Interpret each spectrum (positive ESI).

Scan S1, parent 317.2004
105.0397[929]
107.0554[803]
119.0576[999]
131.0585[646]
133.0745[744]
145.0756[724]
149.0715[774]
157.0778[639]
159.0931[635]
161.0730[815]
By mass alone: 145.0756 C9H9N2+. No confident formula. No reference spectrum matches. RT 240 s.

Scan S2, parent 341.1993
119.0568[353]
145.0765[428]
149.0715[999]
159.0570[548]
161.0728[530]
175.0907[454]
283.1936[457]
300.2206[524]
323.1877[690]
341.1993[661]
Precursor loses H2O to 323.1877. By mass alone: 145.0765 C9H9N2+. No confident formula. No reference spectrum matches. RT 249 s.

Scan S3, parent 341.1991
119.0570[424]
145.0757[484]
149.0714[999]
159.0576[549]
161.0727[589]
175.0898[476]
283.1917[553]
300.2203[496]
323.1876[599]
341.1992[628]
Precursor loses H2O to 323.1876. By mass alone: 145.0757 C9H9N2+. Candidate ion formulas, none certain: C17H30N2O3P+ 0.15. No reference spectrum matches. RT 251 s.

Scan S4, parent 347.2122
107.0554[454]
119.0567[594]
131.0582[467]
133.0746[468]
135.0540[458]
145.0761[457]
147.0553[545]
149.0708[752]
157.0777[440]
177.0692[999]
By mass alone: 145.0761 C9H9N2+. No confident formula. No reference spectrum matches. RT 222 s.

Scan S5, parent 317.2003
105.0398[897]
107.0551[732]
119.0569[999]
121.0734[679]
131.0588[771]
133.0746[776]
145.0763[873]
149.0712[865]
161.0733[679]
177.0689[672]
By mass alone: 145.0763 C9H9N2+. No confident formula. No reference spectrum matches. RT 237 s.

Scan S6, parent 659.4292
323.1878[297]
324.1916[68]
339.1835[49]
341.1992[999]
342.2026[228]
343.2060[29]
Tentative composition C40H60NaO6+. RT 252 s.

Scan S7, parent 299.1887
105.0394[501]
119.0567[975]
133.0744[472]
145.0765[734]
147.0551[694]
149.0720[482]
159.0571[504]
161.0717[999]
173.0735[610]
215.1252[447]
By mass alone: 145.0765 C9H9N2+. No confident formula. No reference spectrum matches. RT 230 s.

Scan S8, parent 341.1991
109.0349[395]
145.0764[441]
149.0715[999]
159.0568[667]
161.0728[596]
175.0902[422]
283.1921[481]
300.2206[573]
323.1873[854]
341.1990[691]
Precursor loses H2O to 323.1873. By mass alone: 145.0764 C9H9N2+. No confident formula. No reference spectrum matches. RT 250 s.

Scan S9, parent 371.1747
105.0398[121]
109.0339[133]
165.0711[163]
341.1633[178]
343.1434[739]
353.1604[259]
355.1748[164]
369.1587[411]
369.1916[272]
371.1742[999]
Precursor loses C2H4 to 343.1434, CH2O to 341.1633. No confident formula. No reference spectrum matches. RT 228 s.

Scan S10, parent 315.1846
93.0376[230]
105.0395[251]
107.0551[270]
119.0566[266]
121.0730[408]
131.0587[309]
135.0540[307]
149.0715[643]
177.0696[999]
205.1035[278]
No confident formula. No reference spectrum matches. RT 247 s.

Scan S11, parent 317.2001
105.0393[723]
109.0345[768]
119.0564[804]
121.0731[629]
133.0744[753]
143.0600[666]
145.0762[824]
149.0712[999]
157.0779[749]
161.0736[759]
By mass alone: 145.0762 C9H9N2+, 143.0600 C9H7N2+. No confident formula. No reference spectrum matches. RT 239 s.

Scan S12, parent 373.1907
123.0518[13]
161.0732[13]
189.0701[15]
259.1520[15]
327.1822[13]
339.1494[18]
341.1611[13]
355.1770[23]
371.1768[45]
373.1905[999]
No confident formula. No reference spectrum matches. RT 243 s.

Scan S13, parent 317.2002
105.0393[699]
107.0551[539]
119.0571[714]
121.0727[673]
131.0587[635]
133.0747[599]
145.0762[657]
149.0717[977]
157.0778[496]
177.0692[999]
By mass alone: 145.0762 C9H9N2+. No confident formula. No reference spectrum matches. RT 232 s.

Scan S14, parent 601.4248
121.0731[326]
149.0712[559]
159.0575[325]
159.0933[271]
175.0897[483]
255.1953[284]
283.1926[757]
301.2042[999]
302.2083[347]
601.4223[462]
No confident formula. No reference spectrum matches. RT 252 s.

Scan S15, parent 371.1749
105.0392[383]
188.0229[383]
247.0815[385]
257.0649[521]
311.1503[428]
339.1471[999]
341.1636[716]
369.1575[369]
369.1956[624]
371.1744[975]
Precursor loses CH2O to 341.1636, CH4O to 339.1471. No confident formula. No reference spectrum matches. RT 236 s.

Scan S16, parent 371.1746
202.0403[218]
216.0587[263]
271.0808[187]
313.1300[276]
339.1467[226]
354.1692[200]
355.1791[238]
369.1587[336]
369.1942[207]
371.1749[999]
Precursor loses CH4O to 339.1467. No confident formula. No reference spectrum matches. RT 231 s.

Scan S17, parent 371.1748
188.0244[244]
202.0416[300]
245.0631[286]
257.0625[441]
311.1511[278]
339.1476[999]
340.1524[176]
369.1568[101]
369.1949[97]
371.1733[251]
Precursor loses CH4O to 339.1476. Candidate ion formulas, none certain: C16H27N4O4S+ 0.36. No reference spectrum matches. RT 234 s.

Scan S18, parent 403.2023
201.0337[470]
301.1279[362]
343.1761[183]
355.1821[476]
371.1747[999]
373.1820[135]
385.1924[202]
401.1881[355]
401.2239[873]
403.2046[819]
Precursor loses CH4O to 371.1747. No confident formula. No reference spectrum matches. RT 240 s.

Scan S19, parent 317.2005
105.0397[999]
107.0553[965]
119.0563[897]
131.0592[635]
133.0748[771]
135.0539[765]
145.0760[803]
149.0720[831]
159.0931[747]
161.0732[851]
By mass alone: 145.0760 C9H9N2+. No confident formula. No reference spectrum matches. RT 242 s.

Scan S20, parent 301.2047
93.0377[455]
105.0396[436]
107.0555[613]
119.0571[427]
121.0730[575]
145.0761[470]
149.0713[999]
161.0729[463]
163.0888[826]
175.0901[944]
No confident formula. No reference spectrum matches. RT 254 s.

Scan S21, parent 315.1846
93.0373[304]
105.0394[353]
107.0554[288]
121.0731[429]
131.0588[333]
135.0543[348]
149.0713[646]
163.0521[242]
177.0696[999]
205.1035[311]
No confident formula. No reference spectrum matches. RT 234 s.

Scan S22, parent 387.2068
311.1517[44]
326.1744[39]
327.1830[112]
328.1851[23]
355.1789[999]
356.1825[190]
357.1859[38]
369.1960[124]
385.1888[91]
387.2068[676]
Precursor loses H2O to 369.1960, CH4O to 355.1789. Candidate ion formulas, none certain: C17H31N4O4S+ 0.08. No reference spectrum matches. RT 227 s.

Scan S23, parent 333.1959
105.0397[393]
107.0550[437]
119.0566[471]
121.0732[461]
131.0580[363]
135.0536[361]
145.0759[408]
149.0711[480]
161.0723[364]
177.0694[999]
By mass alone: 145.0759 C9H9N2+. No confident formula. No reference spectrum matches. RT 231 s.

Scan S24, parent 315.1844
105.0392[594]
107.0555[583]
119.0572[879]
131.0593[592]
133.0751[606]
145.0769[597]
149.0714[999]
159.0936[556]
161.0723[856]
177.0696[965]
No confident formula. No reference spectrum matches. RT 227 s.

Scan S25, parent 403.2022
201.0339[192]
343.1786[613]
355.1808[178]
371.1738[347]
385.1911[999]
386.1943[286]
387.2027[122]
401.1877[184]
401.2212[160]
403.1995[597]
Precursor loses H2O to 385.1911. Tentative composition C25H27N2O3+. RT 236 s.

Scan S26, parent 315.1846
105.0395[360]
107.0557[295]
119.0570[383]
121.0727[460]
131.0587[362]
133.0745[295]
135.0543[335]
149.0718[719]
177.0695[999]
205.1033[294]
No confident formula. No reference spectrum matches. RT 248 s.

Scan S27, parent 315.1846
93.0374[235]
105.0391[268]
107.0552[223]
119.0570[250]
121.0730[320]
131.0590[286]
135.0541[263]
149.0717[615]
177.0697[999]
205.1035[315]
No confident formula. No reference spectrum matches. RT 245 s.

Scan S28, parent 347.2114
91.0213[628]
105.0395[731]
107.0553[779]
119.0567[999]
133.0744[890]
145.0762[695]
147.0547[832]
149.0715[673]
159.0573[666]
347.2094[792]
By mass alone: 145.0762 C9H9N2+. No confident formula. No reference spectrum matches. RT 230 s.

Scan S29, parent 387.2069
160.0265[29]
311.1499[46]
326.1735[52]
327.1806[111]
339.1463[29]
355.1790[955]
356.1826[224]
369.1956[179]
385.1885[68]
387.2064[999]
Precursor loses H2O to 369.1956, CH4O to 355.1790. No confident formula. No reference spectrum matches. RT 224 s.

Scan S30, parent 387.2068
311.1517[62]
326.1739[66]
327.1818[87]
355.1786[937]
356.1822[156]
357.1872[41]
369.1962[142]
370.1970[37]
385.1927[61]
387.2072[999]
Precursor loses H2O to 369.1962. Candidate ion formulas, none certain: C16H37O6P2+ 0.33. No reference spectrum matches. RT 226 s.

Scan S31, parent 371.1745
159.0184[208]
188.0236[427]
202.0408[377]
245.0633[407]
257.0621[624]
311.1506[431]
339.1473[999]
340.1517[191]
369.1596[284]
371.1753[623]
Precursor loses CH4O to 339.1473. No confident formula. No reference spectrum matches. RT 232 s.

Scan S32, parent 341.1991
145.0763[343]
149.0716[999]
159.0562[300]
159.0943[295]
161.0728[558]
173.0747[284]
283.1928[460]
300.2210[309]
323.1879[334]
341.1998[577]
Precursor loses H2O to 323.1879. By mass alone: 145.0763 C9H9N2+. No confident formula. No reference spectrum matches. RT 253 s.

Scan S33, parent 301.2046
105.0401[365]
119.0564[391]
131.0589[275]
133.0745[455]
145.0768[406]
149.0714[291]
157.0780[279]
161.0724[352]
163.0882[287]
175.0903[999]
No confident formula. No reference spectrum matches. RT 244 s.

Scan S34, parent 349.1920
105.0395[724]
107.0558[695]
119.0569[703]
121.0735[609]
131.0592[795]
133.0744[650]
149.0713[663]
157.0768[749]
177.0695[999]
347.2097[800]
No confident formula. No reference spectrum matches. RT 239 s.

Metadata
Instrument: maXis
Sample: run type: standard
Study: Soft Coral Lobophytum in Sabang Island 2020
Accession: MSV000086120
